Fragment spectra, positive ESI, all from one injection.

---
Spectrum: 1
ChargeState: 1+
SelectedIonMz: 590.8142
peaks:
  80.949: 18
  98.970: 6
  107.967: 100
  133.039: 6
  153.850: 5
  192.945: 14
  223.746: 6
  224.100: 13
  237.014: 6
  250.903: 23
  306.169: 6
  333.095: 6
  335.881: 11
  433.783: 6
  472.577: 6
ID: Likely inorganic or metal-containing ion. Elutes at 1.0 min.

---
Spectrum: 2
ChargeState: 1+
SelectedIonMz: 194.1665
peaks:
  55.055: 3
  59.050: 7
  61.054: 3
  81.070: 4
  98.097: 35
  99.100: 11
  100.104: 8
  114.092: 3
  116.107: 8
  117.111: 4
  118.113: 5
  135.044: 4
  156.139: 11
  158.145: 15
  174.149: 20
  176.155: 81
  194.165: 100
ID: Ion formula C9H22NO3+; adduct and structure open. The selected precursor is its M+2 isotope peak. Elutes at 1.1 min.

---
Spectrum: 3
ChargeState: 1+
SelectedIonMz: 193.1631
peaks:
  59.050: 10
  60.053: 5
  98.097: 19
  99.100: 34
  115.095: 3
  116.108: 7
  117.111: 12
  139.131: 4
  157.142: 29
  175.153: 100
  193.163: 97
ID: Ion formula C9H22NO3+; adduct and structure open. The selected precursor is its M+1 isotope peak. Elutes at 1.1 min.

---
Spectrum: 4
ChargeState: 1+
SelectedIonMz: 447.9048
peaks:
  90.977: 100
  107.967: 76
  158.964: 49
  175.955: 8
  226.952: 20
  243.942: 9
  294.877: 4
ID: Likely inorganic or metal-containing ion. Elutes at 0.9 min.

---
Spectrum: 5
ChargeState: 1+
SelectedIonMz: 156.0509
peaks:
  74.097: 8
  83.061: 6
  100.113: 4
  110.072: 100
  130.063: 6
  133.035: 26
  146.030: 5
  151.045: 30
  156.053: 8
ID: Likely magnesium adduct ion: MgC5H10NO3+. Elutes at 0.8 min.

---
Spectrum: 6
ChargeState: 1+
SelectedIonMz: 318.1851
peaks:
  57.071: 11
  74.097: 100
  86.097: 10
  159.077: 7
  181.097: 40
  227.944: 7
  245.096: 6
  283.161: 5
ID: Formula candidates: C14H28N3O3S+, score 0.63. The first would be C14H27N3O3S as [M+H]+. Assuming C14H28N3O3S+: peaks explained: 245.096 C10H17N2O3S+, 181.097 C9H13N2O2+, 159.077 C6H11N2O3+, 86.097 C5H12N+, 74.097 C4H12N+, 57.071 C4H9+. Elutes at 1.5 min.

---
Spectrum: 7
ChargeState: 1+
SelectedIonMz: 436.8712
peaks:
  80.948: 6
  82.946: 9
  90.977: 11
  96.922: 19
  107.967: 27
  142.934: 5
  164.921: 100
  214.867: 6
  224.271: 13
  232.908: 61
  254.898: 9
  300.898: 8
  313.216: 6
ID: Likely inorganic or metal-containing ion. Elutes at 0.9 min.

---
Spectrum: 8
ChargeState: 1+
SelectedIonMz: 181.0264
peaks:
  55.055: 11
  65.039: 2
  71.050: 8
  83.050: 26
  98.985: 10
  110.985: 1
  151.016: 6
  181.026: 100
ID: Ion C5H10O5P+, likely [M+H]+ of C5H9O5P; structure open. Elutes at 1.3 min.
Peak assignments: m/z 181.026 C5H10O5P+ precursor | m/z 151.016 C4H8O4P+ (loss of CH2O) | m/z 98.985 H4O4P+ (loss of C5H6O) | m/z 83.050 C5H7O+ (loss of H3PO4) | m/z 71.050 C4H7O+ | m/z 65.039 C5H5+ | m/z 55.055 C4H7+
Ranked candidates for C5H9O5P [M+H]+: 0.31 O=P12OCC(CO)(CO1)CO2 | 0.06 O=P1(O)OCC2(COC2)CO1 (in silico) | 0.63 none of these

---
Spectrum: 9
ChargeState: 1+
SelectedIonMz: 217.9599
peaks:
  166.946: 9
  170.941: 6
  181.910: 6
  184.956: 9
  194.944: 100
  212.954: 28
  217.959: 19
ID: Likely inorganic or metal-containing ion. Elutes at 0.8 min.

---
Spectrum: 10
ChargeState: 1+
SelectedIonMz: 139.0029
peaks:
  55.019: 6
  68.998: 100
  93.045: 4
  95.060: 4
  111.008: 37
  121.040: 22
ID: Ion formula probably C6H3O4+. Elutes at 1.2 min.
Peak assignments: m/z 111.008 C5H3O3+ (loss of CO) | m/z 68.998 C3HO2+ (loss of C3H2O2) | m/z 55.019 C3H3O+ (loss of C3O3)

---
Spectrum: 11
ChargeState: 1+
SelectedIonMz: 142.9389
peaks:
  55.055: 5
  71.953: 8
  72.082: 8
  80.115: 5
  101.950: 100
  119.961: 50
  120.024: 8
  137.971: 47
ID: Likely inorganic or metal-containing ion. Elutes at 1.2 min.

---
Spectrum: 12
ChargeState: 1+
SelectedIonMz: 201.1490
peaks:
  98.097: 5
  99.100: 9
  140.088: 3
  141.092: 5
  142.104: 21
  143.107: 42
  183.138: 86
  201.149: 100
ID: Ion formula probably C11H21O3+. Elutes at 1.5 min.
Peak assignments: m/z 201.149 C11H21O3+ precursor | m/z 183.138 C11H19O2+ (loss of H2O) | m/z 143.107 C8H15O2+ (loss of C3H6O) | m/z 141.092 C8H13O2+ (loss of C3H8O)

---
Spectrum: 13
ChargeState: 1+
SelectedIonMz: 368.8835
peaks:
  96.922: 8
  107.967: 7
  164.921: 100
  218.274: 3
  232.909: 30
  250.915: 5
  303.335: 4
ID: Likely inorganic or metal-containing ion. Elutes at 0.9 min.

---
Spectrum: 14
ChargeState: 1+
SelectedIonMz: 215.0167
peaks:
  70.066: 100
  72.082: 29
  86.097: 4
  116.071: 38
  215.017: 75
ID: Not annotated. Elutes at 1.2 min.

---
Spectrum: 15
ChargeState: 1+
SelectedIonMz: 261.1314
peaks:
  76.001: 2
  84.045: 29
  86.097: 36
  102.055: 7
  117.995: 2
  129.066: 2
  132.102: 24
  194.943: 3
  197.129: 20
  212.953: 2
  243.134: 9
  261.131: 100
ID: Small ions: 132.102 C6H14NO2+, 129.066 C5H9N2O2+, 102.055 C4H8NO2+, 86.097 C5H12N+, 84.045 C4H6NO+. Often a marker: 86.097 (leucine or isoleucine immonium), 84.045 (glutamate or glutamine fragment); isomers are possible. Elutes at 1.5 min.

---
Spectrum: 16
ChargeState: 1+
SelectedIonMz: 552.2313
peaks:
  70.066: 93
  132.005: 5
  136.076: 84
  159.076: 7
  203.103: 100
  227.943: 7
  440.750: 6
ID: Tentatively CC(NC(=O)C(N)CC(=O)O)C(=O)NC(Cc1ccc(O)cc1)C(=O)N1CCCC1C(=O)NC(CO)C(=O)O or a related isomer (C24H33N5O10, [M+H]+). Elutes at 1.8 min.
Peak assignments: m/z 203.103 C8H15N2O4+ | m/z 159.076 C6H11N2O3+ | m/z 136.076 C8H10NO+ | m/z 70.066 C4H8N+
Ranked candidates for C24H33N5O10 [M+H]+: 0.24 CC(NC(=O)C(N)CC(=O)O)C(=O)NC(Cc1ccc(O)cc1)C(=O)N1CCCC1C(=O)NC(CO)C(=O)O | 0.03 NCC(=O)NC(CCC(=O)O)C(=O)NC(Cc1ccc(O)cc1)C(=O)N1CCCC1C(=O)NC(CO)C(=O)O (in silico) | 0.73 none of these

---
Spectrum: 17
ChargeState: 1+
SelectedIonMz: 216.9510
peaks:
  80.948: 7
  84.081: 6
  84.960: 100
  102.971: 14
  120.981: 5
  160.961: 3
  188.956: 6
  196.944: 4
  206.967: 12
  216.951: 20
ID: Likely inorganic or metal-containing ion. Elutes at 0.8 min.

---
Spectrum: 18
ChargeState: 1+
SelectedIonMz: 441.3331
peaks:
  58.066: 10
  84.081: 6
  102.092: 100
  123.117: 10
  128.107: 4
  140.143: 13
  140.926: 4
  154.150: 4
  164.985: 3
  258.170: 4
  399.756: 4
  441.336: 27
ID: Ion C24H45N2O5+, likely [M+H]+ of C24H44N2O5; structure open. Likely class: Piperidines. Elutes at 1.8 min.
Peak assignments: m/z 441.336 C24H45N2O5+ precursor | m/z 140.143 C9H18N+ | m/z 123.117 C9H15+ | m/z 102.092 C5H12NO+ | m/z 84.081 C5H10N+ | m/z 58.066 C3H8N+
Ranked candidates for C24H44N2O5 [M+H]+: 0.16 CC1(C)CC(OC(=O)CCC(=O)OC2CC(C)(C)N(CCO)C(C)(C)C2)CC(C)(C)N1 (in silico) | 0.84 none of these

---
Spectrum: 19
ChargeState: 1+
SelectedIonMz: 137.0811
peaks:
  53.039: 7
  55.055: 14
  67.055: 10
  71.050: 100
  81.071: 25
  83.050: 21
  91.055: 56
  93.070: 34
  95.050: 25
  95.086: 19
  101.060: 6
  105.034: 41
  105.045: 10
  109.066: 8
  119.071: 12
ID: Ion formula C5H13O4+; adduct and structure open. Possibly formed in the source. Some main peaks are unassigned, so the spectrum may be mixed. Elutes at 1.0 min.

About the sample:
Acquired on: Q Exactive HF
This injection: run type: medium control; extract: 80% methanol; medium: BG11; treatment: CutA protein flow injection
Data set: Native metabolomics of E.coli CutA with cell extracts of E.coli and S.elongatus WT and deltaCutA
Tags: CutA, native metabolomics
